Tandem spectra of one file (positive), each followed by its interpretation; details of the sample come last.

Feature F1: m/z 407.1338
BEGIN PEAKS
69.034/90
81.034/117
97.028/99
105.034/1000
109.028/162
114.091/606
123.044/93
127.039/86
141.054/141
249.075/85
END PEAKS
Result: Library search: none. Formula: undetermined. Low-mass fragments fit 114.091 C6H12NO+, 109.028 C6H5O2+, 97.028 C5H5O2+, 81.034 C5H5O+, 69.034 C4H5O+. Observed at 2.9 min.

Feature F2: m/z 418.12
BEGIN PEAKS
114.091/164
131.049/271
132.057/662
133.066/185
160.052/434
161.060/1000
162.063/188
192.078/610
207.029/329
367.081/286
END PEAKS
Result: [M+H]+ of C21H20O9; a weak lead is Cleomiscosin C, COc1cc(C2Oc3c(OC)cc4ccc(=O)oc4c3OC2CO)cc(OC)c1O or something close to it. What was isolated is the M+1 isotope of that ion. Confidence 0.51. Observed at 2.9 min.

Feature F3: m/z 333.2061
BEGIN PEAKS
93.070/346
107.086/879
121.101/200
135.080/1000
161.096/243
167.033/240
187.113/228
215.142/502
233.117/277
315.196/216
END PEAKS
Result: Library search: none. Formula: undetermined. Low-mass fragments fit 135.080 C9H11O+, 107.086 C8H11+, 93.070 C7H9+. Observed at 2.9 min.

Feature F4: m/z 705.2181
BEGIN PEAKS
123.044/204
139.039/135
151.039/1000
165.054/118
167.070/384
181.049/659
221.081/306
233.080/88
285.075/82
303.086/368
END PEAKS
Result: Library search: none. Formula: undetermined. Low-mass fragments fit 139.039 C7H7O3+. Observed at 2.9 min.

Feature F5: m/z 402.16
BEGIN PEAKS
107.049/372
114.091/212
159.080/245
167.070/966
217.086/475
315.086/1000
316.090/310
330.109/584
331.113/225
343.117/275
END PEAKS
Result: Likely calcium adduct ion: CaC14H34O8S+. Confidence 0.70. Observed at 2.9 min.

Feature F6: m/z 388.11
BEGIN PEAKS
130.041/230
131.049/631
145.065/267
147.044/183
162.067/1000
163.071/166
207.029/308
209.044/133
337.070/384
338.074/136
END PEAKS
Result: [M+H]+ of C20H18O8; probably Cleomiscosin A, COc1cc(C2Oc3c(OC)cc4ccc(=O)oc4c3OC2CO)ccc1O or a near isomer. What was isolated is the M+1 isotope of that ion. Confidence 0.76. Observed at 2.9 min.

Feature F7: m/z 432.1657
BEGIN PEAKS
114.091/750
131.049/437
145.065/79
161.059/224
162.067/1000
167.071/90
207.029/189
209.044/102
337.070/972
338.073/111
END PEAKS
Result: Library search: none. Formula: undetermined. Low-mass fragments fit 114.091 C6H12NO+. Observed at 3.0 min.

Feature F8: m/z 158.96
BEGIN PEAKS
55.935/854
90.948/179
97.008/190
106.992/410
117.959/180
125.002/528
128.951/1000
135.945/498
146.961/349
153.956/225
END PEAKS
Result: Reads as inorganic or metal-containing ion. Confidence 0.80. Observed at 3.0 min.

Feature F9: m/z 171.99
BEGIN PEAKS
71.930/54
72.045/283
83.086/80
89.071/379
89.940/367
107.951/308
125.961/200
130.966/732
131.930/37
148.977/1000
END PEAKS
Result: Reads as inorganic or metal-containing ion. Confidence 0.80. Observed at 3.0 min.

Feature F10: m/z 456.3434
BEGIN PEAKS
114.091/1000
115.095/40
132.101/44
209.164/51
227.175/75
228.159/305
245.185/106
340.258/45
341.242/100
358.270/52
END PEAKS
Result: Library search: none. Formula: undetermined. Low-mass fragments fit 114.091 C6H12NO+. Observed at 3.0 min.

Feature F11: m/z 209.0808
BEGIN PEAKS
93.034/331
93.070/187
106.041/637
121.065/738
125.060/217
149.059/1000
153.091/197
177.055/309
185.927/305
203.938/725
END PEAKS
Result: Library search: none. Formula: undetermined. Low-mass fragments fit 125.060 C7H9O2+, 121.065 C8H9O+, 93.070 C7H9+, 93.034 C6H5O+. Observed at 3.1 min.

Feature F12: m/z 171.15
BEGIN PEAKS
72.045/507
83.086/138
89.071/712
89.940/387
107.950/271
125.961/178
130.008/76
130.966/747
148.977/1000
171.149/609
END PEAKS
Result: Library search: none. Formula: undetermined. Low-mass fragments fit 89.071 C3H9N2O+, 83.086 C6H11+, 72.045 C3H6NO+. Observed at 3.1 min.

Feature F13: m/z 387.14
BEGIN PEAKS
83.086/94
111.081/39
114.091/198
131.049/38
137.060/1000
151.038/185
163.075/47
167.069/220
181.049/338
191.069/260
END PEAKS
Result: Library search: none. Formula: undetermined. Low-mass fragments fit 114.091 C6H12NO+, 83.086 C6H11+. Observed at 3.2 min.

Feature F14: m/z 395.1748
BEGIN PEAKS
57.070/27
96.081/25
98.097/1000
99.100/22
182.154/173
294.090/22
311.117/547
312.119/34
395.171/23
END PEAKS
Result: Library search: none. Formula: undetermined. Low-mass fragments fit 98.097 C6H12N+. Observed at 3.2 min.

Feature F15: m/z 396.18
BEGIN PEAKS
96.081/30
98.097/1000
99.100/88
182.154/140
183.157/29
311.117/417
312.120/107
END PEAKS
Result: Tentatively CC(C)CC(=O)N1CCCC(COc2cccc3c2C(N)=NS(=O)(=O)N3)C1 (C18H26N4O4S, [M+H]+). What was isolated is the M+1 isotope of that ion. Confidence 0.59. Observed at 3.2 min.

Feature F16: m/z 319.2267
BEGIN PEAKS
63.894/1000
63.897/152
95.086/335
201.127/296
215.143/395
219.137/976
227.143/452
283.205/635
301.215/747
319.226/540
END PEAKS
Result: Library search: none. Formula: undetermined. Low-mass fragments fit 95.086 C7H11+. Observed at 3.2 min.

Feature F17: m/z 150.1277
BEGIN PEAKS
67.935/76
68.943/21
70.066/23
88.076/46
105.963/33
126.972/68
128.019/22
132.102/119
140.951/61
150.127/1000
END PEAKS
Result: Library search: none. Formula: undetermined. Low-mass fragments fit 70.066 C4H8N+. Often a marker: 70.066 (proline immonium); isomers are possible. Observed at 3.2 min.

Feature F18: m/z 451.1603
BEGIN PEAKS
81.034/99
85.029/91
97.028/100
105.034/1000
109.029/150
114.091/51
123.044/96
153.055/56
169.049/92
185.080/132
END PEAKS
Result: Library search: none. Formula: undetermined. Low-mass fragments fit 153.055 C8H9O3+, 114.091 C6H12NO+, 109.029 C6H5O2+, 97.028 C5H5O2+, 85.029 C4H5O2+, 81.034 C5H5O+. Observed at 3.2 min.

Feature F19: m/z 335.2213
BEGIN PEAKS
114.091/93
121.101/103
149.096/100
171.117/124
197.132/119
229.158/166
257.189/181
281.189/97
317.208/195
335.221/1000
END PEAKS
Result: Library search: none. Formula: undetermined. Low-mass fragments fit 171.117 C13H15+. Observed at 3.2 min.

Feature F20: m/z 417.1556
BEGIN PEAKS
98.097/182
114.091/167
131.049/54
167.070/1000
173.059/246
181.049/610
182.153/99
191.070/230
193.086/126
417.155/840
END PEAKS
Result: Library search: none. Formula: undetermined. Low-mass fragments fit 114.091 C6H12NO+, 98.097 C6H12N+. Observed at 3.3 min.

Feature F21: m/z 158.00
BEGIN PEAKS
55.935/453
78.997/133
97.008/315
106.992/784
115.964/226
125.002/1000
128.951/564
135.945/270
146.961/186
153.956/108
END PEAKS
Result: Reads as inorganic or metal-containing ion. Confidence 0.80. Observed at 3.3 min.

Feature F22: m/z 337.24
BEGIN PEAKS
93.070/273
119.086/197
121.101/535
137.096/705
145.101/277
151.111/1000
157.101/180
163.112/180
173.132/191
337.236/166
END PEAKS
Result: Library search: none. Formula: undetermined. Low-mass fragments fit 173.132 C13H17+, 119.086 C9H11+, 93.070 C7H9+. Observed at 3.3 min.

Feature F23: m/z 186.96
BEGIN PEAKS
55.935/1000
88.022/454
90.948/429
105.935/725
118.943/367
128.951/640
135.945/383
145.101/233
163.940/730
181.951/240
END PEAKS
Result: Reads as inorganic or metal-containing ion. Confidence 0.80. Observed at 3.3 min.

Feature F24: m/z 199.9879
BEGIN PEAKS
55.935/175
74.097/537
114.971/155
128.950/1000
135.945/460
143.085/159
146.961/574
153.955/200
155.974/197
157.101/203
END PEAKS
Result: Likely iron adduct ion: FeC5H8N2O3+. Confidence 0.96. Observed at 3.3 min.

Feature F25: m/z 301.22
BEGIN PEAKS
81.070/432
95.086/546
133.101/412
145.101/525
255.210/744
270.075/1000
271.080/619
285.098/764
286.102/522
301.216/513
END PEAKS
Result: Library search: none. Formula: undetermined. Low-mass fragments fit 95.086 C7H11+, 81.070 C6H9+. Observed at 3.3 min.

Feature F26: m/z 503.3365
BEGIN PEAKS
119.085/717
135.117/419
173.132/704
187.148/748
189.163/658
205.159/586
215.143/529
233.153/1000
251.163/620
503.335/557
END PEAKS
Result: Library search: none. Formula: undetermined. Low-mass fragments fit 173.132 C13H17+, 119.085 C9H11+. Observed at 3.3 min.

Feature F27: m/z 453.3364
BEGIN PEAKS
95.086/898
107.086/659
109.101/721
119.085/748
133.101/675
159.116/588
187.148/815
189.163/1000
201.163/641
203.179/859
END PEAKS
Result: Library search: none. Formula: undetermined. Low-mass fragments fit 119.085 C9H11+, 109.101 C8H13+, 107.086 C8H11+, 95.086 C7H11+. Observed at 3.4 min.

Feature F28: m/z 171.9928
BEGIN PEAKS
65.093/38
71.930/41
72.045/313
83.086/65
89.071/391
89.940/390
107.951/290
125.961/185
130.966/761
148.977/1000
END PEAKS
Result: Reads as inorganic or metal-containing ion. Confidence 0.80. Observed at 3.4 min.

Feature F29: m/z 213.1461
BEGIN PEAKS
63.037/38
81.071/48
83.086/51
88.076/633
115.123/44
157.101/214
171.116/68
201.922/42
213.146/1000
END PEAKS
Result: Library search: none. Formula: undetermined. Observed at 3.4 min.

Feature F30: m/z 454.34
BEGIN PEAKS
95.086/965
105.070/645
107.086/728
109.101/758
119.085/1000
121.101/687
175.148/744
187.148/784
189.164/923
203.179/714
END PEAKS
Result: Likely formula C30H46O4 ([M+H-H2O]+, ion C30H45O3+). What was isolated is the M+1 isotope of that ion. Confidence 0.71. Observed at 3.4 min.

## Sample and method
Organism: Euphorbiaceae
Mass spectrometer: Q-Exactive Plus
Preparation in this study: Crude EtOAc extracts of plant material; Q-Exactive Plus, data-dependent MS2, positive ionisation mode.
Material: plant crude extract
Extract: ethyl acetate
Setting: New Caledonia
Method: Q-Exactive Plus, ddMS2, positive mode
Title: New Caledonian Euphorbiaceae part1
Repository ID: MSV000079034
